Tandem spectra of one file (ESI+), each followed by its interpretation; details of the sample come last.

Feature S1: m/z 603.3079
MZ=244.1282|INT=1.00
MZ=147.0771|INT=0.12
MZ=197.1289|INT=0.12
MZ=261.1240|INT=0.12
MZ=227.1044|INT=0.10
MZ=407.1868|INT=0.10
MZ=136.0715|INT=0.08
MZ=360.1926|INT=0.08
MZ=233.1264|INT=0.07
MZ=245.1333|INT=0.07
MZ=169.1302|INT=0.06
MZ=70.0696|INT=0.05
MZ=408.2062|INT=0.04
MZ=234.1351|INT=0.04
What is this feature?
[M+H]+ of C29H42N6O8; probably CC(C)C(N)C(=O)N1CCCC1C(=O)NC(Cc1ccc(O)cc1)C(=O)N1CCCC1C(=O)NC(CCC(N)=O)C(=O)O or a near isomer. Likely class: Polypeptides. tR 125 s.
Structure candidates for C29H42N6O8 [M+H]+, most likely first: CC(C)C(N)C(=O)N1CCCC1C(=O)NC(Cc1ccc(O)cc1)C(=O)N1CCCC1C(=O)NC(CCC(N)=O)C(=O)O 72% | other 28%

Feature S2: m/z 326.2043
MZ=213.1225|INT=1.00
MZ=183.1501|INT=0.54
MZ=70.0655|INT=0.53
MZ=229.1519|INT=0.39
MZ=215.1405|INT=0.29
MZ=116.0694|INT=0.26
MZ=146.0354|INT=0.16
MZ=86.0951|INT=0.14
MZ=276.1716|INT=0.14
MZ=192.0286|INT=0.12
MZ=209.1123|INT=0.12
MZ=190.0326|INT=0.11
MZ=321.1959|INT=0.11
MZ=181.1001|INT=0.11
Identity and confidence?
Main product ions: 229.1519 C11H21N2O3+, 213.1225 C10H17N2O3+, 183.1501 C10H19N2O+, 146.0354 C7H4N3O+, 116.0694 C5H10NO2+, 70.0655 C4H8N+. Ion formula probably C16H28N3O4+. tR 127 s.
Structure candidates for C16H27N3O4 [M+H]+, most likely first: Ile-Pro-Pro, CCC(C)C(N)C(=O)N1CCCC1C(=O)N1CCCC1C(=O)O 32% | Leu-Pro-Pro, CC(C)CC(N)C(=O)N1CCCC1C(=O)N1CCCC1C(=O)O 14% | Pro-Ile-Pro, CCC(C)C(NC(=O)C1CCCN1)C(=O)N1CCCC1C(=O)O 4% | other 50%

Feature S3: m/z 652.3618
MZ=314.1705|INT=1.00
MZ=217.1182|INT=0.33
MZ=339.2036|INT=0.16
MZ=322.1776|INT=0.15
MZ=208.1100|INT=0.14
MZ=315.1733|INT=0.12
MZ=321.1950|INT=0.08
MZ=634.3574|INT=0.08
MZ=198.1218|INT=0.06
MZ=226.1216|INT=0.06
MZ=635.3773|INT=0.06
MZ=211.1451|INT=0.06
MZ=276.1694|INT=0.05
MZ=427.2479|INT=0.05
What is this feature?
C30H50N7O9+; most likely C30H49N7O9 as [M+H]+. No structure assigned. Likely class: Polypeptides. tR 131 s.
Structure candidates for C30H49N7O9 [M+H]+, most likely first: CC(C)CC(NC(=O)C1CCCN1C(=O)C(N)CCC(N)=O)C(=O)N1CCCC1C(=O)N1CCCC1C(=O)NC(C(=O)O)C(C)O (in silico) 13% | other 87%

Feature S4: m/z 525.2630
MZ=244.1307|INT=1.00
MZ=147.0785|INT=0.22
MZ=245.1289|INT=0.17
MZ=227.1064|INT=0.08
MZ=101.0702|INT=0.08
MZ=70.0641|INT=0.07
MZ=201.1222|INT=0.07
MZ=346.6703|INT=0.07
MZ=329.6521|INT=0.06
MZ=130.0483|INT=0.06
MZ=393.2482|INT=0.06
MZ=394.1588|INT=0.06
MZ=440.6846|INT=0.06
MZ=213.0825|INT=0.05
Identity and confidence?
Ion formula probably C23H37N6O8+. A better scan would help confirm this. tR 135 s.

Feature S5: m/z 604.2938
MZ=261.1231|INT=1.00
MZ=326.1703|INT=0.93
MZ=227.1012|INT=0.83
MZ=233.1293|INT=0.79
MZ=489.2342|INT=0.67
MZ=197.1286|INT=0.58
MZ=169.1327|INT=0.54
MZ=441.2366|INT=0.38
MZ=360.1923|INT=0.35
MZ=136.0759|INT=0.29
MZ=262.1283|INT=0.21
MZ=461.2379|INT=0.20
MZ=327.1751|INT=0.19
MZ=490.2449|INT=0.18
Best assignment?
Main product ions: 489.2342 C24H33N4O7+, 261.1231 C14H17N2O3+, 233.1293 C13H17N2O2+, 197.1286 C10H17N2O2+, 169.1327 C9H17N2O+, 136.0759 C8H10NO+. [M+H]+ of C29H41N5O9; probably beta-casochemotide-1, CC(C)C(NC(=O)C1CCCN1C(=O)C(N)Cc1ccc(O)cc1)C(=O)NC(CCC(=O)O)C(=O)N1CCCC1C(=O)O or a near isomer. Likely class: Polypeptides. tR 137 s.
Structure candidates for C29H41N5O9 [M+H]+, most likely first: beta-casochemotide-1, CC(C)C(NC(=O)C1CCCN1C(=O)C(N)Cc1ccc(O)cc1)C(=O)NC(CCC(=O)O)C(=O)N1CCCC1C(=O)O 74% | other 26%

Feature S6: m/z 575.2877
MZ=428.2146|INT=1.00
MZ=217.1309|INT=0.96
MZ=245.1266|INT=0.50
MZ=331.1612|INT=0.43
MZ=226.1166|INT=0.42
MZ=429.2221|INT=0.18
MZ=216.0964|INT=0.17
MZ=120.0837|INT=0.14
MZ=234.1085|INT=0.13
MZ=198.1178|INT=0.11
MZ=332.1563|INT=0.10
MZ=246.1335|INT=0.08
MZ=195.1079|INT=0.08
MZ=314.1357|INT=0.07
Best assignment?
Fragment formulas: 332.1563 C12H22N5O6+, 234.1085 C8H16N3O5+, 195.1079 C5H15N4O4+. [M+H]+ of C27H38N6O8; probably NC(=O)CCC(NC(=O)C1CCCN1C(=O)C1CCCN1C(=O)C(N)Cc1ccccc1)C(=O)NC(CO)C(=O)O or a near isomer. Likely class: Polypeptides. tR 138 s.
Structure candidates for C27H38N6O8 [M+H]+, most likely first: NC(=O)CCC(NC(=O)C1CCCN1C(=O)C1CCCN1C(=O)C(N)Cc1ccccc1)C(=O)NC(CO)C(=O)O 73% | other 27%

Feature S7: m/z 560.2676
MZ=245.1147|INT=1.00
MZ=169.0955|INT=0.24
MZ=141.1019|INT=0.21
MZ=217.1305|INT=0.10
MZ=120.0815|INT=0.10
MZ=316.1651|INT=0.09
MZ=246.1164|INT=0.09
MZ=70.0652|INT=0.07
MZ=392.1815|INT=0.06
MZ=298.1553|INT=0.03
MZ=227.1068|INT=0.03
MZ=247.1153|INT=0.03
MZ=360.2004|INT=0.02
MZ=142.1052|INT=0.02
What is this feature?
Fragment formulas: 217.1305 C8H17N4O3+, 141.1019 C7H13N2O+, 120.0815 C8H10N+. [M+H]+ of C27H37N5O8; probably CC(N)C(=O)N1CCCC1C(=O)NC(Cc1ccccc1)C(=O)N1CCCC1C(=O)NC(CCC(=O)O)C(=O)O or a near isomer. Likely class: Polypeptides. tR 145 s.
Structure candidates for C27H37N5O8 [M+H]+, most likely first: CC(N)C(=O)N1CCCC1C(=O)NC(Cc1ccccc1)C(=O)N1CCCC1C(=O)NC(CCC(=O)O)C(=O)O 78% | other 22%

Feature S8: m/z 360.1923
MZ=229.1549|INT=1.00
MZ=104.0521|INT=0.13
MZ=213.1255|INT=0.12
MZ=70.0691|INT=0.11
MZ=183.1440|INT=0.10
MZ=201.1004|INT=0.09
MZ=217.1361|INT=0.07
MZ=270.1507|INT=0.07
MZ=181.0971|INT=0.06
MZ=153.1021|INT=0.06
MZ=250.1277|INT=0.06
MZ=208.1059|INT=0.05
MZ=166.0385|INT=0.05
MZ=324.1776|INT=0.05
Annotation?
Assigned ions: 229.1549 C11H21N2O3+, 104.0521 C4H10NS+. Ion formula probably C16H30N3O4S+. tR 145 s.
Structure candidates for C16H29N3O4S [M+H]+, most likely first: Met-Pro-Ile, CCC(C)C(NC(=O)C1CCCN1C(=O)C(N)CCSC)C(=O)O 39% | Met-Pro-Leu, CSCCC(N)C(=O)N1CCCC1C(=O)NC(CC(C)C)C(=O)O 4% | other 57%

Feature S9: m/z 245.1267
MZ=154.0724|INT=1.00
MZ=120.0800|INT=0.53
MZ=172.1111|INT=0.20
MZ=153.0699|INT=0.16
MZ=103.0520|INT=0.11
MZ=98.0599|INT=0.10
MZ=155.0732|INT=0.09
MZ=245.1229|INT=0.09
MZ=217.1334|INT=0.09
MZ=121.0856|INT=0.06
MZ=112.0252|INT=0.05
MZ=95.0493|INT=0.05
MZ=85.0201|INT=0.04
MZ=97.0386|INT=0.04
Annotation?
[M+H]+ of C14H16N2O2; probably cyclo(L-Phe-D-Pro), O=C1NC(Cc2ccccc2)C(=O)N2CCCC12 or a near isomer. Likely class: Carboxylic acids and derivatives. tR 154 s.
Structure candidates for C14H16N2O2 [M+H]+, most likely first: cyclo(L-Phe-D-Pro), O=C1NC(Cc2ccccc2)C(=O)N2CCCC12 82% | other 18%

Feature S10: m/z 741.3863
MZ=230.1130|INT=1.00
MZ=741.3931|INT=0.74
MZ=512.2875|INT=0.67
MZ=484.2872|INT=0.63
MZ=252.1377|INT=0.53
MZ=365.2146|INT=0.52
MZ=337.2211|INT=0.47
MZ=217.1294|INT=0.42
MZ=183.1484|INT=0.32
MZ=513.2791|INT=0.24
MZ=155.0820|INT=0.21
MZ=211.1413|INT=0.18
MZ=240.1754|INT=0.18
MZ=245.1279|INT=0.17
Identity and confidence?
Main product ions: 252.1377 C17H18NO+, 217.1294 C8H17N4O3+, 183.1484 C10H19N2O+. Tentatively CCC(C)C(NC(=O)C1CCCN1C(=O)CNC(=O)C1CCCN1C(=O)C(N)Cc1ccccc1)C(=O)N1CCCC1C(=O)NC(CC(N)=O)C(=O)O or a related isomer (C36H52N8O9, [M+H]+). tR 156 s.
Structure candidates for C36H52N8O9 [M+H]+, most likely first: CCC(C)C(NC(=O)C1CCCN1C(=O)CNC(=O)C1CCCN1C(=O)C(N)Cc1ccccc1)C(=O)N1CCCC1C(=O)NC(CC(N)=O)C(=O)O 52% | CC(C)CC(NC(=O)C1CCCN1C(=O)CNC(=O)C1CCCN1C(=O)C(N)Cc1ccccc1)C(=O)N1CCCC1C(=O)NC(CC(N)=O)C(=O)O (in silico) 3% | other 45%

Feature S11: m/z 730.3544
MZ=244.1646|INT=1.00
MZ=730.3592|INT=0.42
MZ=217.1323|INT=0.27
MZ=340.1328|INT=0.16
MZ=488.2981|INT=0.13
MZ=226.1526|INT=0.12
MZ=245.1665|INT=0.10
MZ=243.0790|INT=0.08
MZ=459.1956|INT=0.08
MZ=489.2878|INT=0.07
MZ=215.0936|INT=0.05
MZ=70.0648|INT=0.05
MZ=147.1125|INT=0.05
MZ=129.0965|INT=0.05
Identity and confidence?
Fragments: 244.1646 C11H22N3O3+, 217.1323 C13H17N2O+, 147.1125 C6H15N2O2+, 70.0648 C4H8N+. C35H52N7O8S+; most likely C35H51N7O8S as [M+H]+. No structure assigned. Likely class: Carboxylic acids and derivatives. tR 162 s.

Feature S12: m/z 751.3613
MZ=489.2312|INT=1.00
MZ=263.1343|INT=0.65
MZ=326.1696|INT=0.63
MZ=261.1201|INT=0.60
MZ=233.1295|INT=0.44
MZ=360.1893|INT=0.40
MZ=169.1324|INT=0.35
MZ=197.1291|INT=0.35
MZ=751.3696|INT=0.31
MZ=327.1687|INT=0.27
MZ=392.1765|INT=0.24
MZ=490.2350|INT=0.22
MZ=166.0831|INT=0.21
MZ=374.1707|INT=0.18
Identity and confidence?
Ion formula probably C38H51N6O10+. A better scan would help confirm this. tR 169 s.
Structure candidates for C38H50N6O10 [M+H]+, most likely first: CC(C)C(NC(=O)C1CCCN1C(=O)C(N)Cc1ccc(O)cc1)C(=O)NC(CCC(=O)O)C(=O)N1CCCC1C(=O)NC(Cc1ccccc1)C(=O)O 35% | other 65%

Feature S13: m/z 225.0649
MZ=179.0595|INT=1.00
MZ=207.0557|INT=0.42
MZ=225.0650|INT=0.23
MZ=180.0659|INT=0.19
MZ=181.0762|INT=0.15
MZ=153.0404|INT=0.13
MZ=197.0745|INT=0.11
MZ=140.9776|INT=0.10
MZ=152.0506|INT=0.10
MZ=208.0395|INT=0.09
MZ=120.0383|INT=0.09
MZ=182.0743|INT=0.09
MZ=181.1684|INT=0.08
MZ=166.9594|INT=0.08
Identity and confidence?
Assigned ions: 207.0557 C13H7N2O+, 179.0595 C12H7N2+. Tentatively phenazine-1-carboxylic acid, O=C(O)c1cccc2nc3ccccc3nc12 (C13H8N2O2, [M+H]+). tR 177 s.
Structure candidates for C13H8N2O2 [M+H]+, most likely first: phenazine-1-carboxylic acid, O=C(O)c1cccc2nc3ccccc3nc12 61% | other 39%

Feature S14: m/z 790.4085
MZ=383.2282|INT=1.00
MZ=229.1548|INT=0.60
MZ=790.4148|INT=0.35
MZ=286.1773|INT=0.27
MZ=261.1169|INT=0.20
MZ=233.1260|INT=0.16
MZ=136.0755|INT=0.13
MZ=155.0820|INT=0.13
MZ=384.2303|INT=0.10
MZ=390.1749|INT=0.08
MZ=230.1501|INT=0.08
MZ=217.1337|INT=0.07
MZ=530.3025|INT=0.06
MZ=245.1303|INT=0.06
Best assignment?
Fragments: 229.1548 C11H21N2O3+, 155.0820 C7H11N2O2+, 136.0755 C8H10NO+. Tentatively CCC(C)C(NC(=O)C1CCCN1C(=O)CNC(=O)C1CCCN1C(=O)C(Cc1ccccc1)NC(=O)C1CCCN1C(=O)C(N)Cc1ccc(O)cc1)C(=O)O or a related isomer (C41H55N7O9, [M+H]+). tR 179 s.
Structure candidates for C41H55N7O9 [M+H]+, most likely first: CCC(C)C(NC(=O)C1CCCN1C(=O)CNC(=O)C1CCCN1C(=O)C(Cc1ccccc1)NC(=O)C1CCCN1C(=O)C(N)Cc1ccc(O)cc1)C(=O)O 66% | CC(C)CC(NC(=O)C1CCCN1C(=O)CNC(=O)C1CCCN1C(=O)C(Cc1ccccc1)NC(=O)C1CCCN1C(=O)C(N)Cc1ccc(O)cc1)C(=O)O (in silico) 3% | other 31%

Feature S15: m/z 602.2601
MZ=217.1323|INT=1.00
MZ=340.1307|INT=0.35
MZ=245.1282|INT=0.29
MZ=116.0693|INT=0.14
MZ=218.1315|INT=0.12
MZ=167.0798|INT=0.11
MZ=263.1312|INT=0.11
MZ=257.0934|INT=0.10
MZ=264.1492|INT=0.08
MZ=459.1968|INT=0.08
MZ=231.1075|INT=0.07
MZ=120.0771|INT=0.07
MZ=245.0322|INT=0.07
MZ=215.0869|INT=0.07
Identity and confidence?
Ion formula probably C29H40N5O7S+. A better scan would help confirm this. tR 181 s.
Structure candidates for C29H39N5O7S [M+H]+, most likely first: CSCCC(NC(=O)C1CCC(=O)N1)C(=O)N1CCCC1C(=O)NC(Cc1ccccc1)C(=O)N1CCCC1C(=O)O (in silico) 12% | other 88%

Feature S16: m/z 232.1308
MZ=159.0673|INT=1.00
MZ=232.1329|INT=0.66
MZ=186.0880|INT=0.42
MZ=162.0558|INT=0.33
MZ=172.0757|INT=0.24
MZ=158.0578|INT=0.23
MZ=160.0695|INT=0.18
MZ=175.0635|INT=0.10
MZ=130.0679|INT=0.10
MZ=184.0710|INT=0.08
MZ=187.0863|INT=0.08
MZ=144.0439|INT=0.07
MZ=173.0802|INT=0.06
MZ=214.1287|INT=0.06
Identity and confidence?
Main product ions: 172.0757 C11H10NO+, 162.0558 C9H8NO2+, 144.0439 C9H6NO+. Tentatively 1-hydroxy-2-pentylquinolin-4-one, CCCCCc1cc(=O)c2ccccc2n1O (C14H17NO2, [M+H]+). Likely class: Quinolines and derivatives. tR 206 s.
Structure candidates for C14H17NO2 [M+H]+, most likely first: 1-hydroxy-2-pentylquinolin-4-one, CCCCCc1cc(=O)c2ccccc2n1O 58% | other 42%

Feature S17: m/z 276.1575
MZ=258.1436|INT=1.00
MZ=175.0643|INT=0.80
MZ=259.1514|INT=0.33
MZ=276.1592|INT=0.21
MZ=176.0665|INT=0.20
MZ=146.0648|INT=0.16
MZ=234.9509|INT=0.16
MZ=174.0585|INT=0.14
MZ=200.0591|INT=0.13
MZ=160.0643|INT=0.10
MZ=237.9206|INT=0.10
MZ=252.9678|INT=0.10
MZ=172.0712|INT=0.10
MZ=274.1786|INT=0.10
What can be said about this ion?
Ion formula probably C16H22NO3+. A better scan would help confirm this. tR 206 s.

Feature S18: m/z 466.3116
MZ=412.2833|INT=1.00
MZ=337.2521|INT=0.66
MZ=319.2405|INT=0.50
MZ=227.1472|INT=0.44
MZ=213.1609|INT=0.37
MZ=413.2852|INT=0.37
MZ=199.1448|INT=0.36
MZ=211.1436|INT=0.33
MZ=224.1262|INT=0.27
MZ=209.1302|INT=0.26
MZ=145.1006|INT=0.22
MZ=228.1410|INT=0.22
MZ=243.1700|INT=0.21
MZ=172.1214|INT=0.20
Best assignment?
Fragments: 412.2833 C26H38NO3+, 337.2521 C24H33O+. Ion formula probably C26H44NO6+. tR 217 s.

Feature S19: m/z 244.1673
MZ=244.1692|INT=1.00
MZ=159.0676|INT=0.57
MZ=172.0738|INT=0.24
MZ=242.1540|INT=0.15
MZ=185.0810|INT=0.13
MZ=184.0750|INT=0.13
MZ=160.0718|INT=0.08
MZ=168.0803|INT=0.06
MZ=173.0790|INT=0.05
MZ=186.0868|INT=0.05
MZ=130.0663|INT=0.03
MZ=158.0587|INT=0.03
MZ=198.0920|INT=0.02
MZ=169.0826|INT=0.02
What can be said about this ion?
Main product ions: 172.0738 C11H10NO+, 158.0587 C10H8NO+, 130.0663 C9H8N+. [M+H]+ of C16H21NO, probably HHQ, CCCCCCCc1cc(=O)c2ccccc2[nH]1. Likely class: Quinolines and derivatives. tR 237 s.
Structure candidates for C16H21NO [M+H]+, most likely first: HHQ, CCCCCCCc1cc(=O)c2ccccc2[nH]1 86% | other 14%

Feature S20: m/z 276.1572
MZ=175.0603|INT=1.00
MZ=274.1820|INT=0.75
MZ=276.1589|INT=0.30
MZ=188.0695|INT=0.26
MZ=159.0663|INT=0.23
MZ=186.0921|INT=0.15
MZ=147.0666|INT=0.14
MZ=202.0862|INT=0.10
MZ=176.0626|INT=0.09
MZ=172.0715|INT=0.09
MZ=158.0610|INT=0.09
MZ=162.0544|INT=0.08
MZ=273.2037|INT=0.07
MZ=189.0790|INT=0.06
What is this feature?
Peaks explained: 202.0862 C12H12NO2+, 188.0695 C11H10NO2+, 186.0921 C12H12NO+, 158.0610 C10H8NO+. C16H22NO3+; most likely C16H21NO3 as [M+H]+. No structure assigned. Some main peaks are unassigned, so the spectrum may be mixed. tR 257 s.

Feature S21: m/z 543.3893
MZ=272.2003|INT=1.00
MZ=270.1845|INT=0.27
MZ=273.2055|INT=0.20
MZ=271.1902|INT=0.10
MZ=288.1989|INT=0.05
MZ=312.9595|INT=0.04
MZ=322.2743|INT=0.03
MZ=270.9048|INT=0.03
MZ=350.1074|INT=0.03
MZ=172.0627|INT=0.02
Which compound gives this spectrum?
Fragment formulas: 288.1989 C18H26NO2+, 272.2003 C18H26NO+, 270.1845 C18H24NO+. Ion formula probably C36H51N2O2+. tR 274 s.

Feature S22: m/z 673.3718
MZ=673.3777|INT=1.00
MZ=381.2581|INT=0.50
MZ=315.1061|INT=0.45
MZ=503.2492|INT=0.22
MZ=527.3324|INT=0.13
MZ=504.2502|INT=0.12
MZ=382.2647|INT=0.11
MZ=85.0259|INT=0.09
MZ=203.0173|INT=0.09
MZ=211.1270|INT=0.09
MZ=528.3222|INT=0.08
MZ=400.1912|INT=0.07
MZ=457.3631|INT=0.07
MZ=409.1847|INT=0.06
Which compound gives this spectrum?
Peaks explained: 381.2581 C20H38NaO5+, 85.0259 C2H6NaO2+. Ion formula probably C32H58NaO13+. tR 289 s.
Structure candidates for C32H58O13 [M+Na]+, most likely first: Rha-Rha-C10-C10, CCCCCCCC(CC(=O)O)OC(=O)CC(CCCCCCC)OC1OC(C)C(O)C(O)C1OC1OC(C)C(O)C(O)C1O 39% | CCCCCCCC(CC(=O)O)OC(=O)CC(CCCCCCC)OC1OC(C)C(O)C(OC2OC(C)C(O)C(O)C2O)C1O 4% | other 57%

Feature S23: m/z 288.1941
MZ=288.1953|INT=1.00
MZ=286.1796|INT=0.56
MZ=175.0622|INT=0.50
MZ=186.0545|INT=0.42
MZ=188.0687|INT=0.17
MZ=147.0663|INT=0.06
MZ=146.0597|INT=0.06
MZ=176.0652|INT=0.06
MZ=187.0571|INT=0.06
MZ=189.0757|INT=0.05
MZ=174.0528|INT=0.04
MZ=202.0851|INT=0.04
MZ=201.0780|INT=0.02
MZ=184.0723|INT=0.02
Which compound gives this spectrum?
Fragment formulas: 188.0687 C11H10NO2+, 146.0597 C9H8NO+. Ion formula probably C18H26NO2+. tR 293 s.

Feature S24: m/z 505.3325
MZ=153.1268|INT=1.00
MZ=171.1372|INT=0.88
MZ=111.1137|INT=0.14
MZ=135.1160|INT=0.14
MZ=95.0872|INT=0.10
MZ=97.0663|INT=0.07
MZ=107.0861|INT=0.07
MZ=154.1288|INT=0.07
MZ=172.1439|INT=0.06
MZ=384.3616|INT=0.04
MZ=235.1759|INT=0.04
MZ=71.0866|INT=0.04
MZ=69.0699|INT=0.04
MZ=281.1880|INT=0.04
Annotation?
Main product ions: 171.1372 C10H19O2+, 153.1268 C10H17O+. [M+H]+ of C26H48O9; probably Rha-C10-C10, CCCCCCCC(CC(=O)O)OC(=O)CC(CCCCCCC)OC1OC(C)C(O)C(O)C1O or a near isomer. Likely class: Fatty Acyls. tR 298 s.
Structure candidates for C26H48O9 [M+H]+, most likely first: Rha-C10-C10, CCCCCCCC(CC(=O)O)OC(=O)CC(CCCCCCC)OC1OC(C)C(O)C(O)C1O 77% | other 23%

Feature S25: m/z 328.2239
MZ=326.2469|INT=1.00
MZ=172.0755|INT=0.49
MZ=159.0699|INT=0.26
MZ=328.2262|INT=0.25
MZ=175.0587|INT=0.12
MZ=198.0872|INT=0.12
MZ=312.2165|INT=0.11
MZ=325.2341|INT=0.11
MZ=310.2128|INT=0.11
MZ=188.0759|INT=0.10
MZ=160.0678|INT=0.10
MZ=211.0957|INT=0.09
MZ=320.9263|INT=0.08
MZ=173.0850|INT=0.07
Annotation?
Fragment formulas: 310.2128 C21H28NO+, 172.0755 C11H10NO+. C21H30NO2+; most likely C21H29NO2 as [M+H]+. No structure assigned. Some main peaks are unassigned, so the spectrum may be mixed. tR 304 s.

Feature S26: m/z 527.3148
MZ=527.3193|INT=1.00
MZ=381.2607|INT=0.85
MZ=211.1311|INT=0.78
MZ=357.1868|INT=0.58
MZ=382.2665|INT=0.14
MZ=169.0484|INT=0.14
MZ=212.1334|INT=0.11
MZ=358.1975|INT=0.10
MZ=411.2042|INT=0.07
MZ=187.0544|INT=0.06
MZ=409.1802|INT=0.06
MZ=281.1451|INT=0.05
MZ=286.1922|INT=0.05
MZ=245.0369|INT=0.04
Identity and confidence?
[M+Na]+ of C26H48O9; probably Rha-C10-C10, CCCCCCCC(CC(=O)O)OC(=O)CC(CCCCCCC)OC1OC(C)C(O)C(O)C1O or a near isomer. Likely class: Fatty Acyls. tR 313 s.
Structure candidates for C26H48O9 [M+Na]+, most likely first: Rha-C10-C10, CCCCCCCC(CC(=O)O)OC(=O)CC(CCCCCCC)OC1OC(C)C(O)C(O)C1O 78% | other 22%

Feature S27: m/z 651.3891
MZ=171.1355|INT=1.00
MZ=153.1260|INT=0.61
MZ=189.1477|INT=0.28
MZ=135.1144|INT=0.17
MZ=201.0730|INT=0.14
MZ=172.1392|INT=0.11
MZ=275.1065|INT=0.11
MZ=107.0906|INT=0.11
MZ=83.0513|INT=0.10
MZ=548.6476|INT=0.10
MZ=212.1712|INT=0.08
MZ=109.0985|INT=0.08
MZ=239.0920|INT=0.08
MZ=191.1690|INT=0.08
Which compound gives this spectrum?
Peaks explained: 275.1065 C19H15O2+, 239.0920 C12H15O5+, 189.1477 C10H21O3+, 153.1260 C10H17O+. Composition C32H59O13+; not identified further. Some main peaks are unassigned, so the spectrum may be mixed. tR 318 s.

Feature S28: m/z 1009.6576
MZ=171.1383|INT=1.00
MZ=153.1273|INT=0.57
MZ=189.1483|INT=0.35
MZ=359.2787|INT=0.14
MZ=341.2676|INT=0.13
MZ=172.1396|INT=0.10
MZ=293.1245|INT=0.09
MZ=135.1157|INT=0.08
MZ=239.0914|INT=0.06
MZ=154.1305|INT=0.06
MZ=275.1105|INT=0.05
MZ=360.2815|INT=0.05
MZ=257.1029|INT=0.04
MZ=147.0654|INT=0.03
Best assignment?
Ion formula probably C52H97O18+. tR 318 s.
Structure candidates for C26H48O9 [2M+H]+, most likely first: Rha-C10-C10, CCCCCCCC(CC(=O)O)OC(=O)CC(CCCCCCC)OC1OC(C)C(O)C(O)C1O 30% | other 70%

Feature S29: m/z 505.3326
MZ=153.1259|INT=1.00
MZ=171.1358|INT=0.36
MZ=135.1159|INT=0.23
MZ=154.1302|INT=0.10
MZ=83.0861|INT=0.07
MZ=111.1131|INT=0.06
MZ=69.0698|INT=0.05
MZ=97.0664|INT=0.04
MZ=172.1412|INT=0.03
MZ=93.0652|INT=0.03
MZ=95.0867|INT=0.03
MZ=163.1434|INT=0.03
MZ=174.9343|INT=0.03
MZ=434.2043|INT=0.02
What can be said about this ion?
Fragment formulas: 153.1259 C10H17O+, 135.1159 C10H15+, 83.0861 C6H11+, 69.0698 C5H9+. [M+H]+ of C26H48O9; probably Rha-C10-C10, CCCCCCCC(CC(=O)O)OC(=O)CC(CCCCCCC)OC1OC(C)C(O)C(O)C1O or a near isomer. Likely class: Fatty Acyls. tR 320 s.
Structure candidates for C26H48O9 [M+H]+, most likely first: Rha-C10-C10, CCCCCCCC(CC(=O)O)OC(=O)CC(CCCCCCC)OC1OC(C)C(O)C(O)C1O 77% | other 23%

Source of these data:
Organism or sample type: Pseudomonas aeruginosa
Instrument: microTOF LC
Extract: ethyl acetate/methanol
Strain: PA14
Genotype: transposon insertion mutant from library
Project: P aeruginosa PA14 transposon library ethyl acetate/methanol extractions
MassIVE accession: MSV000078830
